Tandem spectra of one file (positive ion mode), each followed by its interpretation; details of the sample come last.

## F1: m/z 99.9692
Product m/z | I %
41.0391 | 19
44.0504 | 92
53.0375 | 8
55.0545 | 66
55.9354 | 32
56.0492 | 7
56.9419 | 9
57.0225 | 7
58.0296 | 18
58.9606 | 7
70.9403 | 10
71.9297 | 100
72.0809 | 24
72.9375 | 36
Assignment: Unassigned.

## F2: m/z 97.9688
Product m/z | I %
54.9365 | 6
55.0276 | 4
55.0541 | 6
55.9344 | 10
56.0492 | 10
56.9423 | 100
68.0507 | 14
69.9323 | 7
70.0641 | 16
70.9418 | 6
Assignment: Likely inorganic or metal-containing ion.

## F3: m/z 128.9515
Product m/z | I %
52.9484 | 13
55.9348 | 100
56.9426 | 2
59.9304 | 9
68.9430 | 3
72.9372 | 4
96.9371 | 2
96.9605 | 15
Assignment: Likely inorganic or metal-containing ion.

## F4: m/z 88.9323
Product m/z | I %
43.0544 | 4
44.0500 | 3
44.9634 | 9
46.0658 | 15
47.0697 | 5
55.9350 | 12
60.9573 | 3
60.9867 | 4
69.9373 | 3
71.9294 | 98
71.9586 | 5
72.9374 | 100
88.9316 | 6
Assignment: Likely inorganic or metal-containing ion.

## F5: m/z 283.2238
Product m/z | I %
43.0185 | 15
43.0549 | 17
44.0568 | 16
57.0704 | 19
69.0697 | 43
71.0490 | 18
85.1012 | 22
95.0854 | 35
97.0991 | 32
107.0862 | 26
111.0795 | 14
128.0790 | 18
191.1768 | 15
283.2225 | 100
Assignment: By mass alone: 85.1012 C6H13+, 69.0697 C5H9+, 57.0704 C4H9+, 43.0549 C3H7+, 43.0185 C2H3O+.

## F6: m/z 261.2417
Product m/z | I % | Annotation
43.0544 | 13 | C3H7+
45.0342 | 100 | C2H5O+
57.0697 | 36 | C4H9+
63.0426 | 3 | 
71.0855 | 19 | C5H11+
84.9582 | 2 | 
85.1001 | 10 | C6H13+
89.0599 | 19 | 
107.0471 | 2 | 
109.9615 | 5 | 
127.8846 | 5 | 
156.8884 | 5 | 
185.9110 | 2 | 
216.0399 | 2 | 
Assignment: [M+H]+ of C15H32O3; probably 2-(2-undecoxyethoxy)ethanol, CCCCCCCCCCCOCCOCCO or a near isomer.
Possible structures for C15H32O3 [M+H]+ (probability): 2-(2-undecoxyethoxy)ethanol, CCCCCCCCCCCOCCOCCO: 73% | other: 27%

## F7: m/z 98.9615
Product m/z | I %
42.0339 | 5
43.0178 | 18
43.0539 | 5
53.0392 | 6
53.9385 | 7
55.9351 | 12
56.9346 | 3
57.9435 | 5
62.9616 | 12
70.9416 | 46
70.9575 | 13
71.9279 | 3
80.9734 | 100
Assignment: Likely inorganic or metal-containing ion.

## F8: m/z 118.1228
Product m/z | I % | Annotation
44.0502 | 30 | C2H6N+ loss of C4H10O
45.0343 | 21 | C2H5O+ loss of C4H11N
46.0652 | 3 | 
53.9383 | 2 | 
58.0656 | 85 | C3H8N+ loss of C3H8O
59.0734 | 100 | 
70.0653 | 3 | 
72.0815 | 34 | C4H10N+ loss of C2H6O
72.9371 | 3 | 
73.9377 | 3 | 
74.0971 | 16 | C4H12N+ loss of C2H4O
76.9325 | 4 | 
100.1122 | 22 | C6H14N+ loss of H2O
118.1217 | 13 | C6H16NO+ (precursor)
Assignment: [M+H]+ of C6H15NO, probably N,N-Diethylethanolamine, CCN(CC)CCO. Likely class: Organonitrogen compounds.
Possible structures for C6H15NO [M+H]+ (probability): N,N-Diethylethanolamine, CCN(CC)CCO: 80% | other: 20%

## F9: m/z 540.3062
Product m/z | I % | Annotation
60.0814 | 2 | 
86.0957 | 8 | C5H12N+
104.1071 | 100 | C5H14NO+
146.9832 | 5 | C4H4O4P+
215.8978 | 3 | 
335.2551 | 3 | 
365.3193 | 2 | 
404.9246 | 4 | 
436.7535 | 4 | 
462.7701 | 3 | 
476.8524 | 3 | 
481.2312 | 65 | C23H39NaO7P+ loss of C3H9N
482.2334 | 13 | 
540.3049 | 65 | C26H48NNaO7P+ (precursor)
Assignment: Likely formula C26H48NO7P ([M+Na]+, ion C26H48NNaO7P+). Likely class: Glycerophospholipids.

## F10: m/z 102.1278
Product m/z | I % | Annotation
41.0388 | 18 | C3H5+ loss of C3H11N
44.0489 | 16 | C2H6N+ loss of C4H10
46.0289 | 13 | 
46.0656 | 14 | C2H8N+ loss of C4H8
55.0538 | 9 | C4H7+ loss of C2H9N
55.9341 | 6 | 
55.9583 | 8 | 
56.0498 | 7 | 
58.0649 | 100 | C3H8N+ loss of C3H8
72.9363 | 5 | 
73.9366 | 21 | 
74.0973 | 43 | C4H12N+ loss of C2H4
85.0289 | 15 | 
102.1287 | 35 | 
Assignment: [M+H]+ of C6H15N, probably Triethylamine, CCN(CC)CC. Likely class: Organonitrogen compounds.
Possible structures for C6H15N [M+H]+ (probability): Triethylamine, CCN(CC)CC: 78% | other: 22%

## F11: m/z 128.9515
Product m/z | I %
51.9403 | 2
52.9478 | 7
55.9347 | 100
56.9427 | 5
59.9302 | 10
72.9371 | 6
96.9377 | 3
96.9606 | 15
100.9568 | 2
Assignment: Likely inorganic or metal-containing ion.

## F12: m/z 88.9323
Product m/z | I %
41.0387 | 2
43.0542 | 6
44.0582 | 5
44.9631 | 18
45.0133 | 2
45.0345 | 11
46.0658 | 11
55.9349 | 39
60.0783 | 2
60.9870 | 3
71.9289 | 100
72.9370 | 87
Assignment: Likely inorganic or metal-containing ion.

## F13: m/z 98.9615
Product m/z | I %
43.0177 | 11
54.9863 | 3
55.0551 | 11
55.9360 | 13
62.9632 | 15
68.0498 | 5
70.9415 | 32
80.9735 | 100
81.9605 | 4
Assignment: Likely inorganic or metal-containing ion.

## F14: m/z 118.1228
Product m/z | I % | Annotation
42.0342 | 2 | 
44.0502 | 52 | C2H6N+ loss of C4H10O
45.0343 | 30 | C2H5O+ loss of C4H11N
46.0654 | 9 | C2H8N+ loss of C4H8O
55.9345 | 6 | 
58.0654 | 85 | C3H8N+ loss of C3H8O
59.0732 | 100 | 
72.0809 | 42 | C4H10N+ loss of C2H6O
72.9363 | 4 | 
74.0972 | 12 | C4H12N+ loss of C2H4O
76.9332 | 7 | 
88.0734 | 2 | 
100.1117 | 28 | C6H14N+ loss of H2O
118.1224 | 12 | C6H16NO+ (precursor)
Assignment: [M+H]+ of C6H15NO, probably N,N-Diethylethanolamine, CCN(CC)CCO.
Possible structures for C6H15NO [M+H]+ (probability): N,N-Diethylethanolamine, CCN(CC)CCO: 80% | other: 20%

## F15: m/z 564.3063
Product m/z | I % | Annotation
86.0964 | 9 | C5H12N+
104.1071 | 100 | C5H14NO+
105.1111 | 8 | 
146.9838 | 5 | C4H4O4P+
191.0244 | 2 | 
381.2358 | 5 | 
419.1108 | 3 | 
505.2300 | 68 | C25H39NaO7P+ loss of C3H9N
506.2328 | 19 | 
564.3054 | 42 | C28H48NNaO7P+ (precursor)
Assignment: Likely the lipid LPC 20:5 (C28H48NO7P, [M+Na]+).

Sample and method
Source: Homo sapiens
Acquired on: 6545 Q-TOF LC/MS
Title: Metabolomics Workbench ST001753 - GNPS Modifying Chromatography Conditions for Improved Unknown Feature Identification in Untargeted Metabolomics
Tags: GNPS
MassIVE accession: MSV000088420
